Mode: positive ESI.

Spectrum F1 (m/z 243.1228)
50-100%: 95.0492 [C6H7O+] 123.0806 [C8H11O+] 149.0963 [C10H13O+ loss of C2H6O4] 207.1381 | 15-50%: 95.0856 [C7H11+] 99.0441 [C5H7O2+] 101.0597 [C5H9O2+] 107.0856 [C8H11+] 125.0965 [C8H13O+] 153.0910 [C9H13O2+ loss of C3H6O3]
Ion C12H19O5+, likely [M+H]+ of C12H18O5; structure open. Retention time: 145 s.

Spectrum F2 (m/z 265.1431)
50-100%: 130.0503 265.1421 [precursor] | 15-50%: 83.0857 [C6H11+] 111.0442 [C6H7O2+] 148.0605 175.0753 [C11H11O2+ loss of C4H10O2] 193.0864 [C11H13O3+ loss of C4H8O] 213.1122 [C11H17O4+ loss of C4H4] 231.1230 249.1114 [C14H17O4+ loss of CH4]
Ion C15H21O4+, likely [M+H]+ of C15H20O4; structure open. Retention time: 148 s.

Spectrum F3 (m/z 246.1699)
50-100%: 124.0872 211.1332 [C12H19O3+ loss of H2O + NH3] | 15-50%: 83.0857 [C6H11+] 99.0441 [C5H7O2+] 153.0912 [C9H13O2+ loss of C3H11NO2] 169.0862 [C9H13O3+ loss of C3H11NO] 183.1021 [C10H15O3+ loss of C2H9NO] 193.1226 [C12H17O2+ loss of 2 H2O + NH3] 224.9277 229.1074
Ion C12H24NO4+, likely [M+NH4]+ of C12H20O4; structure open. Retention time: 149 s.
Possible structures for C12H20O4 [M+NH4]+ (probability): CC(=O)CCC(=O)CCCCCCC(=O)O (in silico), p=6%; 3-(5,6-dihydroxyheptyl)-4-methyl-2H-furan-5-one, CC1=C(CCCCC(O)C(C)O)COC1=O, p=4%; none of these, p=90%

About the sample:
Organism: Homo sapiens
Instrument: Q Exactive
Preparation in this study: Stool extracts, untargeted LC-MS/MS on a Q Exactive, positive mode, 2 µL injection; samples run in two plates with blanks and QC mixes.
Material: stool
Clinical group: schizophrenia
Method: positive mode, Q Exactive
Study: Schizophrenia and aging study
